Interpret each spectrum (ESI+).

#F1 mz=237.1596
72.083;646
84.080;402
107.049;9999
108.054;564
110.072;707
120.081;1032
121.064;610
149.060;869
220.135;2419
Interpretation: Tentatively N-(4-aminobutyl)-3-(4-hydroxyphenyl)propanimidic acid, NCCCCNC(=O)CCc1ccc(O)cc1 (C13H20N2O2, [M+H]+). A better scan would help confirm this. (p = 0.59). RT = 0.7 min.
Annotated peaks: 84.080 C5H10N+; 107.049 C7H7O+; 120.081 C8H10N+; 121.064 C8H9O+; 149.060 C9H9O2+ (loss of C4H12N2)
Candidates for C13H20N2O2 [M+H]+, with the chance of each: 59% N-(4-aminobutyl)-3-(4-hydroxyphenyl)propanimidic acid, NCCCCNC(=O)CCc1ccc(O)cc1; 3% N-(4-aminobutyl)-3-(2-hydroxyphenyl)propanamide, NCCCCNC(=O)CCc1ccccc1O; 38% not listed

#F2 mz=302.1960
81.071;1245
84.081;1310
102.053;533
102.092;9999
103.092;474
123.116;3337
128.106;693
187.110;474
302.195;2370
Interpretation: Tentatively CC1(C)CC(OC(=O)CCC(=O)O)CC(C)(C)N1CCO (C15H27NO5, [M+H]+). (p = 0.65). RT = 0.8 min.
Annotated peaks: 81.071 C6H9+; 84.081 C5H10N+; 102.092 C5H12NO+; 123.116 C9H15+; 128.106 C7H14NO+; 302.195 precursor
Candidates for C15H27NO5 [M+H]+, with the chance of each: 65% CC1(C)CC(OC(=O)CCC(=O)O)CC(C)(C)N1CCO; 5% CC1(C)CC(O)CC(C)(C)N1CCOC(=O)CCC(=O)O; 4% CCON1C(C)(C)CC(OC(=O)CCC(=O)O)CC1(C)C; 3% CC(O)N1C(C)(C)CC(OC(=O)CCC(=O)O)CC1(C)C; 23% not listed

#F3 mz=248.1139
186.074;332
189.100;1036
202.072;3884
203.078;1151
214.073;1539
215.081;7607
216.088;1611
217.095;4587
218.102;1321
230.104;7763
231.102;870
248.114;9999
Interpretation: Likely formula C11H13N5O2 ([M+H]+, ion C11H14N5O2+). (p = 0.77). RT = 0.9 min.
Annotated peaks: 189.100 C9H11N5+•; 202.072 C9H8N5O+ (loss of C2H6O); 215.081 C10H9N5O+•; 216.088 C10H10N5O+ (loss of CH4O); 217.095 C10H11N5O+•; 218.102 C10H12N5O+ (loss of CH2O); 230.104 C11H12N5O+ (loss of H2O); 248.114 precursor
Candidates for C11H13N5O2 [M+H]+, with the chance of each: 17% CC(CO)c1cn2c3nc[nH]c3c(=O)n(C)c2n1 (in silico); 83% not listed

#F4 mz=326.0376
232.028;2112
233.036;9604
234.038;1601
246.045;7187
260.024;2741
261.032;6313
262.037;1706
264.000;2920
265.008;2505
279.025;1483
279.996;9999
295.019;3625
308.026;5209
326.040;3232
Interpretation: Likely Urothion, CSc1c(C(O)CO)sc2nc3nc(N)[nH]c(=O)c3nc12 (C11H11N5O3S2, [M+H]+). (p = 0.79). RT = 1.5 min.
Annotated peaks: 232.028 C9H6N5OS+ (loss of C2H6O2S); 233.036 C9H7N5OS+•; 246.045 C10H8N5OS+ (loss of CH4O2S); 260.024 C10H6N5O2S+ (loss of CH6OS); 261.032 C10H7N5O2S+•; 264.000 C9H6N5OS2+ (loss of C2H6O2); 265.008 C9H7N5OS2+•; 279.996 C9H6N5O2S2+ (loss of C2H6O); 295.019 C10H9N5O2S2+•; 308.026 C11H10N5O2S2+ (loss of H2O); 326.040 precursor
Candidates for C11H11N5O3S2 [M+H]+, with the chance of each: 79% Urothion, CSc1c(C(O)CO)sc2nc3nc(N)[nH]c(=O)c3nc12; 21% not listed

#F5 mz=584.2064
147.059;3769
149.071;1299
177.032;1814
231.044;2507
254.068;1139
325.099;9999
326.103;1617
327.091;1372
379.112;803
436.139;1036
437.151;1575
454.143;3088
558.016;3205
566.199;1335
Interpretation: Ion formula probably C21H38N5O10S2+. (p = 0.52). RT = 1.7 min.
Annotated peaks: 147.059 C5H11N2OS+; 149.071 C8H9N2O+; 177.032 C5H9N2O3S+; 436.139 C16H26N3O9S+

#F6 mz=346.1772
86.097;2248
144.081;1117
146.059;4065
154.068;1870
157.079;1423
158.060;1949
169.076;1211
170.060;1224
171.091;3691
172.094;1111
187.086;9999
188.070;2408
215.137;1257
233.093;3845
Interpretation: Likely formula C18H23N3O4 ([M+H]+, ion C18H24N3O4+). Likely class: Carboxylic acids and derivatives. (p = 0.85). RT = 2.3 min.
Annotated peaks: 144.081 C10H10N+; 158.060 C10H8NO+; 169.076 C11H9N2+; 170.060 C11H8NO+; 171.091 C11H11N2+; 187.086 C11H11N2O+; 188.070 C11H10NO2+

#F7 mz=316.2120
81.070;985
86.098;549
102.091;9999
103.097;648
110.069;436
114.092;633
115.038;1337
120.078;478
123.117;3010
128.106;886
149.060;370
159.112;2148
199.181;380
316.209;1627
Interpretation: Likely formula C16H29NO5 ([M+H]+, ion C16H30NO5+). (p = 0.88). RT = 2.4 min.
Annotated peaks: 81.070 C6H9+; 102.091 C5H12NO+; 115.038 C5H7O3+; 123.117 C9H15+; 316.209 precursor
Candidates for C16H29NO5 [M+H]+, with the chance of each: 11% COC(=O)CCC(=O)OCCN1C(C)(C)CC(O)CC1(C)C; 3% CC1(C)CC(OC(=O)CCCC(=O)O)CC(C)(C)N1CCO (in silico); 3% COC(=O)CCC(=O)OC1CC(C)(C)N(CCO)C(C)(C)C1 (in silico); 83% not listed

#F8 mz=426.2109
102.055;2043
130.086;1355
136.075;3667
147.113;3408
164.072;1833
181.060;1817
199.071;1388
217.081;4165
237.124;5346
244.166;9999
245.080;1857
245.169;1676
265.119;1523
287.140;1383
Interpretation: Low-mass fragments fit 147.113 C6H15N2O2+, 136.075 C8H10NO+, 102.055 C4H8NO2+. Possible markers: 136.075 (tyrosine immonium). RT = 2.5 min

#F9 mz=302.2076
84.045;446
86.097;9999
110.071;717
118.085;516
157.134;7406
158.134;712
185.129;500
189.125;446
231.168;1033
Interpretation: The ion is C14H28N3O4+. A better scan would help confirm this. RT = 2.5 min

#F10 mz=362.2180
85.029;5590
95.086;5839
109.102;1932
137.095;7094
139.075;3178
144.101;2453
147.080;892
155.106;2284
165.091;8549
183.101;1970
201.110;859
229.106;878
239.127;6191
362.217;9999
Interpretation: Tentatively the lipid CAR 10:1;O3 (C17H31NO7, [M+H]+). (p = 0.62). RT = 2.6 min.
Annotated peaks: 95.086 C7H11+; 109.102 C8H13+; 137.095 C9H13O+; 139.075 C8H11O2+; 144.101 C7H14NO2+; 147.080 C10H11O+; 155.106 C9H15O2+; 165.091 C10H13O2+; 183.101 C10H15O3+; 229.106 C11H17O5+; 362.217 precursor

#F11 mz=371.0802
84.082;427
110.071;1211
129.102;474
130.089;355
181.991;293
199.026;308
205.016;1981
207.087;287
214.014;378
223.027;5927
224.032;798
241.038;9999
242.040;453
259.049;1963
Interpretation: Reads as metal adduct ion. (p = 0.79). RT = 2.6 min

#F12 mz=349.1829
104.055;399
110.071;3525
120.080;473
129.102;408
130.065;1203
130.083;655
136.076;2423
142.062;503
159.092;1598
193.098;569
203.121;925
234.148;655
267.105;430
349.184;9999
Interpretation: Low-mass fragments fit 136.076 C8H10NO+, 130.065 C9H8N+, 110.071 C5H8N3+. Possible markers: 136.076 (tyrosine immonium), 130.065 (indole methylene), 110.071 (histidine immonium). RT = 2.6 min

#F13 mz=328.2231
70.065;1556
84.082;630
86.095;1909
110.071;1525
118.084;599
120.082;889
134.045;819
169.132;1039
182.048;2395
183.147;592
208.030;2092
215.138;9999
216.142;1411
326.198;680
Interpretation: Likely formula C16H29N3O4 ([M+H]+, ion C16H30N3O4+). A better scan would help confirm this. (p = 0.93). RT = 2.8 min.
Annotated peaks: 70.065 C4H8N+; 86.095 C5H12N+; 110.071 C5H8N3+; 134.045 C4H8NO4+; 169.132 C9H17N2O+; 215.138 C10H19N2O3+
Candidates for C16H29N3O4 [M+H]+, with the chance of each: 18% Pro-Val-Ile, CCC(C)C(NC(=O)C(NC(=O)C1CCCN1)C(C)C)C(=O)O; 82% not listed

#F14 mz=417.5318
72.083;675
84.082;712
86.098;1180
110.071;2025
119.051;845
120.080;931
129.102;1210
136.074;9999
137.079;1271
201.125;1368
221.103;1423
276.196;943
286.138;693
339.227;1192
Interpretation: Low-mass fragments fit 129.102 C6H13N2O+, 120.080 C8H10N+, 110.071 C5H8N3+. Possible markers: 110.071 (histidine immonium). RT = 2.8 min

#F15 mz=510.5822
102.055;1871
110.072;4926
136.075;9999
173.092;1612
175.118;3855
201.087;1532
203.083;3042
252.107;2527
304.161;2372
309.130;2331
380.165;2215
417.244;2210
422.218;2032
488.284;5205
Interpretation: Low-mass fragments fit 173.092 C7H13N2O3+, 136.075 C8H10NO+, 102.055 C4H8NO2+. Possible markers: 136.075 (tyrosine immonium). RT = 3.0 min

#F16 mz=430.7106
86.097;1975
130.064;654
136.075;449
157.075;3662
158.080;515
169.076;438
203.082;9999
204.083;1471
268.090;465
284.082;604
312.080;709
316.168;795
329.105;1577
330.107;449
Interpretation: Low-mass fragments fit 130.064 C9H8N+, 86.097 C5H12N+. Possible markers: 86.097 (leucine or isoleucine immonium). RT = 3.2 min

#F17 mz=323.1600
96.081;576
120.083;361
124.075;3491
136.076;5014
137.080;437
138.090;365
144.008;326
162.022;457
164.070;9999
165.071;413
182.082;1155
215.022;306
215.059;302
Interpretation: Ion formula probably C16H23N2O5+. (p = 0.51). RT = 3.2 min.
Annotated peaks: 96.081 C6H10N+; 124.075 C7H10NO+; 136.076 C8H10NO+; 164.070 C9H10NO2+

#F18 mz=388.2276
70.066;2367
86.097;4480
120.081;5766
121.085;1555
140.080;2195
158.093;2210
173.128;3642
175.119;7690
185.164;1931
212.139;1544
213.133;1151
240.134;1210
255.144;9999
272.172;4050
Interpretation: Low-mass fragments fit 173.128 C8H17N2O2+. RT = 3.2 min

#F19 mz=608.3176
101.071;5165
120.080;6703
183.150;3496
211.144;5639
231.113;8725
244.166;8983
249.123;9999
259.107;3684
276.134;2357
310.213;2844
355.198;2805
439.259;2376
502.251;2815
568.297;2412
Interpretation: Low-mass fragments fit 120.080 C8H10N+, 101.071 C4H9N2O+. Possible markers: 120.080 (phenylalanine immonium). RT = 3.3 min

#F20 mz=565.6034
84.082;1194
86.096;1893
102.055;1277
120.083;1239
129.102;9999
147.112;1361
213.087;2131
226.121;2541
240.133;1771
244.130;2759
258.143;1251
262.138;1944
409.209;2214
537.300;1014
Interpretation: Low-mass fragments fit 129.102 C6H13N2O+, 86.096 C5H12N+. Possible markers: 86.096 (leucine or isoleucine immonium). RT = 3.3 min

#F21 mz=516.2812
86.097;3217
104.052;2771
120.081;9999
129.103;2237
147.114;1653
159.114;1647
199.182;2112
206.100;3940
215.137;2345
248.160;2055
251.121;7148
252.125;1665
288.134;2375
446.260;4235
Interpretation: Ion formula probably C25H42NO10+. The call may need more than this one scan. Some main peaks are unassigned, so the spectrum may be mixed. RT = 3.3 min

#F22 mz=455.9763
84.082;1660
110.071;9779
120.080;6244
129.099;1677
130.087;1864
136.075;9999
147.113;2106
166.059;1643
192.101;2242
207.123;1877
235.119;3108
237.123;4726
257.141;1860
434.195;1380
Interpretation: Low-mass fragments fit 147.113 C6H15N2O2+, 130.087 C6H12NO2+, 120.080 C8H10N+, 110.071 C5H8N3+. Possible markers: 120.080 (phenylalanine immonium), 110.071 (histidine immonium). RT = 3.4 min

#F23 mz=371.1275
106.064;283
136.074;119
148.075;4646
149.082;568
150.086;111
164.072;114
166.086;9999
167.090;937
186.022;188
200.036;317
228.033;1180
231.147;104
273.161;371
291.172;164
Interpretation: Low-mass fragments fit 166.086 C9H12NO2+, 149.082 C7H9N4+. RT = 3.4 min

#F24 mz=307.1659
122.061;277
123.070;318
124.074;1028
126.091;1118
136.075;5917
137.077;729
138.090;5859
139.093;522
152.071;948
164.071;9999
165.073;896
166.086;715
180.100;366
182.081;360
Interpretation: The ion is C16H23N2O4+. A better scan would help confirm this. (p = 0.95). RT = 3.4 min.
Annotated peaks: 126.091 C7H12NO+; 136.075 C8H10NO+; 152.071 C8H10NO2+; 164.071 C9H10NO2+; 166.086 C9H12NO2+

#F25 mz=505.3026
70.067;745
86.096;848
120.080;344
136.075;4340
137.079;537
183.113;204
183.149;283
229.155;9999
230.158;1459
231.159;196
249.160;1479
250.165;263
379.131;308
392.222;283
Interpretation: [M+H]+ of C26H40N4O6; a weak lead is CCC(C)C(NC(=O)C1CCCN1C(=O)C(NC(=O)C(N)Cc1ccc(O)cc1)C(C)CC)C(=O)O or something close to it. (p = 0.53). RT = 3.4 min.
Annotated peaks: 86.096 C5H12N+; 136.075 C8H10NO+; 229.155 C11H21N2O3+; 249.160 C14H21N2O2+

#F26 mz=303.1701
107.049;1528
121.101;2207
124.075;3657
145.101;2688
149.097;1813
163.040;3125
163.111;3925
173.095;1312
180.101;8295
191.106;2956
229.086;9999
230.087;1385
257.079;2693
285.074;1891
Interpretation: Ion formula probably C17H23N2O3+. (p = 0.66). RT = 3.5 min.
Annotated peaks: 107.049 C7H7O+; 121.101 C9H13+; 124.075 C7H10NO+; 145.101 C11H13+; 149.097 C10H13O+; 163.040 C9H7O3+; 163.111 C11H15O+; 180.101 C10H14NO2+; 191.106 C12H15O2+; 229.086 C14H13O3+ (loss of C3H10N2)

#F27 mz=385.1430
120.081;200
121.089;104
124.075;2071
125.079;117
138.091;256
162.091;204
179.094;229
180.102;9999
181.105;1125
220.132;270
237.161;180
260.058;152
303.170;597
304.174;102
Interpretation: Low-mass fragments fit 124.075 C7H10NO+. Formula candidates: C17H25N2O6S+, score 0.31. RT = 3.5 min

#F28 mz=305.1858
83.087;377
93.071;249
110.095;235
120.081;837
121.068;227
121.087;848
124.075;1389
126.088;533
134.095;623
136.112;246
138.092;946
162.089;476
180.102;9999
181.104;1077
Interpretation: Low-mass fragments fit 120.081 C8H10N+. Formula candidates: C17H25N2O3+, score 0.17. RT = 3.6 min

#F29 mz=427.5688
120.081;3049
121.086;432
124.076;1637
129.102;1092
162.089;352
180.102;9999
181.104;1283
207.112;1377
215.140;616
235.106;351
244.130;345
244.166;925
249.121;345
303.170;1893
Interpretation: Low-mass fragments fit 129.102 C6H13N2O+, 124.076 C7H10NO+, 120.081 C8H10N+. Possible markers: 120.081 (phenylalanine immonium). RT = 3.6 min

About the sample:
Organism: Mus musculus
Acquired on: impact
Study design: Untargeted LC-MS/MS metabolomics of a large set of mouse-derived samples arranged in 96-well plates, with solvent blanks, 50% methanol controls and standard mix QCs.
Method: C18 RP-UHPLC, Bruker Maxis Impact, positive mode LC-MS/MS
